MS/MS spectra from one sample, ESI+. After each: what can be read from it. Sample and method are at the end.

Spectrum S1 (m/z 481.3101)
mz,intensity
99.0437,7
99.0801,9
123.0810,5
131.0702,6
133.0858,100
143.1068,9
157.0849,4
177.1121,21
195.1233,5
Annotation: Low-mass fragments fit 143.1068 C8H15O2+, 133.0858 C6H13O3+, 131.0702 C6H11O3+, 99.0801 C6H11O+, 99.0437 C5H7O2+. Possible markers: 133.0858 (polyethylene glycol unit). Formula candidates: C22H45N2O9+ (83% of fragment height); C25H46NaO7+ (83% of fragment height). Eluted at 4.2 min.

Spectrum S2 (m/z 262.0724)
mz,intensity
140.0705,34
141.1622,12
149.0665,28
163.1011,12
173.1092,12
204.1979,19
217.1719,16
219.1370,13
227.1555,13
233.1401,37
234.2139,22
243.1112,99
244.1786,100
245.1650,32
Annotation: Low-mass fragments fit 140.0705 C7H10NO2+. Eluted at 5.9 min.

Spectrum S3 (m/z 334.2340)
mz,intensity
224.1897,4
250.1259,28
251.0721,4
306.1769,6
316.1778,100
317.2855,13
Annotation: Best ion formula, uncertain: C18H33NNaO3+. Another ion of the same compound would help confirm this. Some main peaks are unassigned, so the spectrum may be mixed. Eluted at 6.5 min.

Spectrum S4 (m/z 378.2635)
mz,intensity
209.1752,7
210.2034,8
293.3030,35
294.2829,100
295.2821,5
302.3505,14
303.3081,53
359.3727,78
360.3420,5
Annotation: Best ion formula, uncertain: C23H32N5+. Another ion of the same compound would help confirm this. Eluted at 7.1 min.

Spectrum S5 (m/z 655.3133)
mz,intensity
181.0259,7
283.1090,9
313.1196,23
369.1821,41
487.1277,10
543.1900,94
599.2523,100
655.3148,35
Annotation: Neutral losses: C4H8 to 599.2523. Formula candidates: C40H44N2NaO5+ (97% of fragment height). Eluted at 8.7 min.

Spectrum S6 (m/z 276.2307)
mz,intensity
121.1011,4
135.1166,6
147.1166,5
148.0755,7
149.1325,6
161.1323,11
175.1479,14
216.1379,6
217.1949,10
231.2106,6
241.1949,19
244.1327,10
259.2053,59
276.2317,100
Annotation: Tentatively the lipid FA 18:4 amide (C18H29NO, [M+H]+). Estimated probability 0.51. Eluted at 10.5 min.
Assigned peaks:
276.2317 precursor
259.2053 C18H27O+ loss of NH3
241.1949 C18H25+ loss of H2O + NH3
231.2106 C17H27+ loss of CH3NO
217.1949 C16H25+ loss of C2H5NO
175.1479 C13H19+
161.1323 C12H17+
149.1325 C11H17+
148.0755 C9H10NO+
147.1166 C11H15+
135.1166 C10H15+
121.1011 C9H13+

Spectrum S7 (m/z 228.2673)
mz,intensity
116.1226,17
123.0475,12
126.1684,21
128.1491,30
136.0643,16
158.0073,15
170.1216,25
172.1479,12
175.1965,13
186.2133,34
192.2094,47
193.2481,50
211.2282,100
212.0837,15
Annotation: Best ion formula, uncertain: C15H34N+. Some main peaks are unassigned, so the spectrum may be mixed. Eluted at 11.2 min.

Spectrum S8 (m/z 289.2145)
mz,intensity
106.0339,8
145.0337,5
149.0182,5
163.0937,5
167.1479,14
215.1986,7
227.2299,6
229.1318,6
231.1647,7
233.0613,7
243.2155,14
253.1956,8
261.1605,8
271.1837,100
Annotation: Composition C19H29O2+; not identified further. A better scan would help confirm this. Some main peaks are unassigned, so the spectrum may be mixed. Eluted at 11.3 min.

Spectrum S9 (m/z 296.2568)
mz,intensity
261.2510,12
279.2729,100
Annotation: Best ion formula, uncertain: C18H34NO2+. Some main peaks are unassigned, so the spectrum may be mixed. Eluted at 12.8 min.

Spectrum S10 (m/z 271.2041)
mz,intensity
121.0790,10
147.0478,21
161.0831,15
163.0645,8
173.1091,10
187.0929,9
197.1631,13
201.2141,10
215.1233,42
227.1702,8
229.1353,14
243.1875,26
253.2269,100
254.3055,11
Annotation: Composition C19H27O+; not identified further. A better scan would help confirm this. Some main peaks are unassigned, so the spectrum may be mixed. Eluted at 14.2 min.

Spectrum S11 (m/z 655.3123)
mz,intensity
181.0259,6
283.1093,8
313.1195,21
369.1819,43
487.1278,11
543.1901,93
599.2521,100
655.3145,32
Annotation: Neutral losses: C4H8 to 599.2521. Formula candidates: C40H44N2NaO5+ (98% of fragment height). Eluted at 14.2 min.

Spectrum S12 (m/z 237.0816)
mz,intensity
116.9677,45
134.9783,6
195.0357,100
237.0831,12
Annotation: Probably not a sample metabolite as such: calcium adduct ion, CaC8H21O3S+. Estimated probability 0.93. Eluted at 15.2 min.

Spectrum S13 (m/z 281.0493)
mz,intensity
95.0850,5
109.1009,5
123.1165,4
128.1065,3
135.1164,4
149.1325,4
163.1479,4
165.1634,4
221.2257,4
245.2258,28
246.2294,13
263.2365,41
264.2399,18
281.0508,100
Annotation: Not annotated. Eluted at 16.0 min.

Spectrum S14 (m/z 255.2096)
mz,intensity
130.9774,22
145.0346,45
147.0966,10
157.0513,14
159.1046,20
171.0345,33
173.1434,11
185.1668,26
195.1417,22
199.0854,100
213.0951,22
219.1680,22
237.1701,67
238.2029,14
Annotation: Best ion formula, uncertain: C19H27+. Possibly formed in the source. Some main peaks are unassigned, so the spectrum may be mixed. Eluted at 17.9 min.

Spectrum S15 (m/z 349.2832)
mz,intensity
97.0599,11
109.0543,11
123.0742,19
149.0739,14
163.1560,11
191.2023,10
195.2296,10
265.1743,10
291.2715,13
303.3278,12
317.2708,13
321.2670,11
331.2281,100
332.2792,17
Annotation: Best ion formula, uncertain: C21H37N2O2+. A better scan would help confirm this. Some main peaks are unassigned, so the spectrum may be mixed. Eluted at 17.9 min.

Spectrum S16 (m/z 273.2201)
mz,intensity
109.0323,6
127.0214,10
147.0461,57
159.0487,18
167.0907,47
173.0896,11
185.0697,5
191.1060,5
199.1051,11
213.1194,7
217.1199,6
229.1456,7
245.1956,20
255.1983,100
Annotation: Composition C19H29O+; not identified further. A better scan would help confirm this. Some main peaks are unassigned, so the spectrum may be mixed. Eluted at 18.0 min.

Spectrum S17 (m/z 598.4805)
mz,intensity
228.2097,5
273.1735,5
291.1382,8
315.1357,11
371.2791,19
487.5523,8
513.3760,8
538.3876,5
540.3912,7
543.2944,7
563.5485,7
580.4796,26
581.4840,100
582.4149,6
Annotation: Best ion formula, uncertain: C38H64NO4+. Eluted at 18.3 min.

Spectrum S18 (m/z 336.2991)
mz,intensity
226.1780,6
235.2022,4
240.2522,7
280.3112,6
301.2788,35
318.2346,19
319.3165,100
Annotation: Best ion formula, uncertain: C20H38N3O+. A better scan would help confirm this. Some main peaks are unassigned, so the spectrum may be mixed. Eluted at 19.5 min.

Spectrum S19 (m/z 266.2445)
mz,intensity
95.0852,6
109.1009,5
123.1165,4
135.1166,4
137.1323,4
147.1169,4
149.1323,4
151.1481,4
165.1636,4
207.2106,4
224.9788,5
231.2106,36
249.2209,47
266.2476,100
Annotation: No annotation. Eluted at 20.2 min.

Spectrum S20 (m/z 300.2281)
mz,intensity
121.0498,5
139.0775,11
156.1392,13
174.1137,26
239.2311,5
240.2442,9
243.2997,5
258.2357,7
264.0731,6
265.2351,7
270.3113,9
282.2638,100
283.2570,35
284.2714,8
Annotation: Composition C18H31NNaO+; not identified further. Another ion of the same compound would help confirm this. Some main peaks are unassigned, so the spectrum may be mixed. Eluted at 21.0 min.

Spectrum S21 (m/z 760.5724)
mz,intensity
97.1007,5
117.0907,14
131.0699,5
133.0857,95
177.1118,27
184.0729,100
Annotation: Low-mass fragments fit 133.0857 C6H13O3+, 131.0699 C6H11O3+, 117.0907 C6H13O2+. Possible markers: 133.0857 (polyethylene glycol unit). Eluted at 21.5 min.

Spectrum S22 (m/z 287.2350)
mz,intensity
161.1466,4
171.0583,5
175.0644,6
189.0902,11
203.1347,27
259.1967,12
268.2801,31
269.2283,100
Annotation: Composition C20H31O+; not identified further. A better scan would help confirm this. Eluted at 21.7 min.

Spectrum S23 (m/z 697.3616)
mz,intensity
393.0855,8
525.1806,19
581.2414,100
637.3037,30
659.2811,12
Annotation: Formula candidates: C32H57O16+ (52% of fragment height). Eluted at 23.2 min.

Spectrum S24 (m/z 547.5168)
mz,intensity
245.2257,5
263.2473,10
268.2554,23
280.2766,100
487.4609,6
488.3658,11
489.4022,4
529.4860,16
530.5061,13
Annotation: Formula candidates: C35H67N2O2+ (56% of fragment height). Top candidate: [M+H]+ of C35H66N2O2. Under C35H67N2O2+: fragments: 487.4609 C32H59N2O+, 263.2473 C17H31N2+, 245.2257 C18H29+. Eluted at 23.4 min.

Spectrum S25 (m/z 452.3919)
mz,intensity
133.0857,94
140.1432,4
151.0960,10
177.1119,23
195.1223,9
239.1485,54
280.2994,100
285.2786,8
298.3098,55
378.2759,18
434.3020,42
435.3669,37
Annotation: Best ion formula, uncertain: C24H54NO6+. Class: Organooxygen compounds. Estimated probability 0.90. Eluted at 23.9 min.
Assigned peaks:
435.3669 C24H51O6+ loss of NH3
239.1485 C10H23O6+
195.1223 C8H19O5+
151.0960 C6H15O4+

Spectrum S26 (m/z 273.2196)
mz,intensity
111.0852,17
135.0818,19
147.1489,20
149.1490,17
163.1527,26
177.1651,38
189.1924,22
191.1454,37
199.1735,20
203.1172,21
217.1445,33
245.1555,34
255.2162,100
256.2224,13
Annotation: Best ion formula, uncertain: C19H29O+. Possibly formed in the source. Some main peaks are unassigned, so the spectrum may be mixed. Eluted at 24.1 min.

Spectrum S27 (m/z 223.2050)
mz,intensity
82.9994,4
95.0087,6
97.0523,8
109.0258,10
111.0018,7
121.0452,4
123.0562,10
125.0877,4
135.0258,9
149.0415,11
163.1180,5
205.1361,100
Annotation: Composition C15H27O+; not identified further. A better scan would help confirm this. Some main peaks are unassigned, so the spectrum may be mixed. Eluted at 24.7 min.

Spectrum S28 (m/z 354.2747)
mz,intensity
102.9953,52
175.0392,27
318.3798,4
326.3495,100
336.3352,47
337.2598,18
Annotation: Composition C22H37NNaO+; not identified further. Another ion of the same compound would help confirm this. Some main peaks are unassigned, so the spectrum may be mixed. Eluted at 26.6 min.

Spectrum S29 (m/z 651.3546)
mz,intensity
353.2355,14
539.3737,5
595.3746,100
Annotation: Formula candidates: C35H57O7P2+ (80% of fragment height). Eluted at 29.2 min.

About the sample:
Source: Homo sapiens
Instrument: LTQ Orbitrap Velos
Run details: method: lipidomics, positive mode; material: Calu-3 2B4 cells; time: 18 hours; treatment: MERS-CoV delta35 mutant infection
Data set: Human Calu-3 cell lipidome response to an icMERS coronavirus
